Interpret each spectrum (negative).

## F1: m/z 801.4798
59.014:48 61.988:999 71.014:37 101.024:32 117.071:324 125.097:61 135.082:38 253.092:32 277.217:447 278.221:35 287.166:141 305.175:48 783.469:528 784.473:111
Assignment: Losses from the precursor: H2O to 783.469. Small ions: 125.097 C8H13O-, 117.071 C9H9-. Collision energy 27.5.

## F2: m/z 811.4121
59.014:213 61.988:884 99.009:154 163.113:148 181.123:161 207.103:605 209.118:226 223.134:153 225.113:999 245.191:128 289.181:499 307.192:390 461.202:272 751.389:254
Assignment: Best ion formula, uncertain: C41H63O16-. Confidence 0.56. Collision energy 27.5.
Peak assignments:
- 59.014 C2H3O2-
- 99.009 C4H3O3-
- 163.113 C11H15O-
- 181.123 C11H17O2-
- 207.103 C12H15O3-
- 209.118 C12H17O3-
- 223.134 C13H19O3-
- 225.113 C12H17O4-
- 245.191 C17H25O-
- 289.181 C18H25O3-
- 307.192 C18H27O4-

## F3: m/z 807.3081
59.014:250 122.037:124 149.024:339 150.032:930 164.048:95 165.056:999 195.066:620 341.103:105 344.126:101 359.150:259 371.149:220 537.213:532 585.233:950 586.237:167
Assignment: Best ion formula, uncertain: C39H51O18-. Confidence 0.83. Collision energy 27.5.
Peak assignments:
- 59.014 C2H3O2-
- 122.037 C7H6O2-•
- 149.024 C8H5O3-
- 150.032 C8H6O3-•
- 165.056 C9H9O3-
- 195.066 C10H11O4-
- 341.103 C19H17O6-
- 344.126 C19H20O6-•
- 359.150 C20H23O6-
- 537.213 C30H33O9-
- 585.233 C31H37O11-

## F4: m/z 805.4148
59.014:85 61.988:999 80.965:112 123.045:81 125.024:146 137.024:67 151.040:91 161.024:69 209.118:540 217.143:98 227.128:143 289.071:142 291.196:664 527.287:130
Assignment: Small ions: 125.024 C6H5O3-, 59.014 C2H3O2-. Collision energy 27.5.

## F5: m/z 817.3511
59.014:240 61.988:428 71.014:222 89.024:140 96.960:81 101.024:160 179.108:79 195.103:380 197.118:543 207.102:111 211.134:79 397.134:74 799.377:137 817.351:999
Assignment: Small ions: 101.024 C4H5O3-, 89.024 C3H5O3-, 71.014 C3H3O2-, 59.014 C2H3O2-. Collision energy 27.5.

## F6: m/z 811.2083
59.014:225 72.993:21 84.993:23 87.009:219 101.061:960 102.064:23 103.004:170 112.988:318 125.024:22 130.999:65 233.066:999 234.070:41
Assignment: Small ions: 103.004 C3H3O4-, 101.061 C5H9O2-, 87.009 C3H3O3-, 59.014 C2H3O2-. Collision energy 27.5.

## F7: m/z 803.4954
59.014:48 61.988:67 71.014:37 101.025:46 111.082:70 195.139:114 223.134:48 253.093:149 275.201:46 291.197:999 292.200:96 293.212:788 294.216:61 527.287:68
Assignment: Best ion formula, uncertain: C45H71O12-. Confidence 0.68. Collision energy 27.5.
Peak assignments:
- 59.014 C2H3O2-
- 101.025 C4H5O3-
- 111.082 C7H11O-
- 195.139 C12H19O2-
- 223.134 C13H19O3-
- 253.093 C9H17O8-
- 275.201 C18H27O2-
- 291.197 C18H27O3-
- 293.212 C18H29O3-
- 527.287 C27H43O10-

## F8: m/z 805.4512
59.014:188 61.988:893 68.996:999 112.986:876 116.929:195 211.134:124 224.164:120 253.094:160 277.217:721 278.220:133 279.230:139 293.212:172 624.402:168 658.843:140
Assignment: Small ions: 59.014 C2H3O2-. Collision energy 27.5.

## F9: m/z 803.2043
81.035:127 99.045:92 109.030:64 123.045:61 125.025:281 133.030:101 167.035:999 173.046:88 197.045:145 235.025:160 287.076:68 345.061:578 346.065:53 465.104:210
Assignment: Best ion formula, uncertain: C37H39O20-. Confidence 0.80. Collision energy 27.5.
Peak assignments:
- 81.035 C5H5O-
- 99.045 C5H7O2-
- 109.030 C6H5O2-
- 123.045 C7H7O2-
- 125.025 C6H5O3-
- 133.030 C8H5O2-
- 167.035 C8H7O4-
- 173.046 C7H9O5-
- 197.045 C9H9O5-
- 235.025 C11H7O6-
- 345.061 C17H13O8-
- 465.104 C21H21O12-

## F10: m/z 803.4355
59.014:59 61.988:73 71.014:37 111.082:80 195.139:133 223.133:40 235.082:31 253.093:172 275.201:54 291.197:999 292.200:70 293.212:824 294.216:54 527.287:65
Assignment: Small ions: 111.082 C7H11O-, 59.014 C2H3O2-. Collision energy 27.5.

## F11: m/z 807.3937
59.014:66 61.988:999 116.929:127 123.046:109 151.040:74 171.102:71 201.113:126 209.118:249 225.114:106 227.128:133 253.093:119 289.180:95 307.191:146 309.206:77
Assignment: Small ions: 171.102 C9H15O3-, 123.046 C7H7O2-, 59.014 C2H3O2-. Collision energy 27.5.

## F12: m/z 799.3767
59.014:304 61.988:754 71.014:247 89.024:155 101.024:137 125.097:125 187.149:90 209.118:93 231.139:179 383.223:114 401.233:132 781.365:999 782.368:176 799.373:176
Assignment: Small ions: 125.097 C8H13O-, 101.024 C4H5O3-, 89.024 C3H5O3-, 71.014 C3H3O2-, 59.014 C2H3O2-. Collision energy 27.5.

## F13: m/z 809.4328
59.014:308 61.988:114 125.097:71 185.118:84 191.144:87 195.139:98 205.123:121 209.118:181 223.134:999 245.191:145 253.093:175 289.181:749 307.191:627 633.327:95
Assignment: Best ion formula, uncertain: C42H65O15-. Confidence 0.81. Collision energy 27.5.
Peak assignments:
- 59.014 C2H3O2-
- 125.097 C8H13O-
- 185.118 C10H17O3-
- 191.144 C13H19O-
- 195.139 C12H19O2-
- 205.123 C13H17O2-
- 209.118 C12H17O3-
- 223.134 C13H19O3-
- 245.191 C17H25O-
- 253.093 C9H17O8-
- 289.181 C18H25O3-
- 307.191 C18H27O4-

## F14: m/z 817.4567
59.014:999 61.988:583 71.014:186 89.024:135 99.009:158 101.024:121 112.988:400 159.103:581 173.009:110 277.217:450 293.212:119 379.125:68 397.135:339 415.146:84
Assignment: Small ions: 173.009 C6H5O6-, 159.103 C8H15O3-, 101.024 C4H5O3-, 99.009 C4H3O3-, 89.024 C3H5O3-, 71.014 C3H3O2-, 59.014 C2H3O2-. Collision energy 27.5.

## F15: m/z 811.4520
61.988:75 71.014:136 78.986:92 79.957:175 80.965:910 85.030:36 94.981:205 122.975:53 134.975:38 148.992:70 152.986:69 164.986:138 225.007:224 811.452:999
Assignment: Best ion formula, uncertain: C39H71O15S-. Confidence 0.56. Collision energy 27.5.
Peak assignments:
- 71.014 C3H3O2-
- 78.986 CH3O2S-
- 80.965 HO3S-
- 94.981 CH3O3S-
- 122.975 C2H3O4S-
- 134.975 C3H3O4S-
- 148.992 C4H5O4S-
- 152.986 C3H5O5S-
- 164.986 C4H5O5S-
- 225.007 C6H9O7S-
- 811.452 C39H71O15S- precursor

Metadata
Organism listed for the study: Tamarindus indica
Acquired on: Q Exactive
Data set: Reference metabolome of Tamarindus indica, several tissues, redundant spectra removed
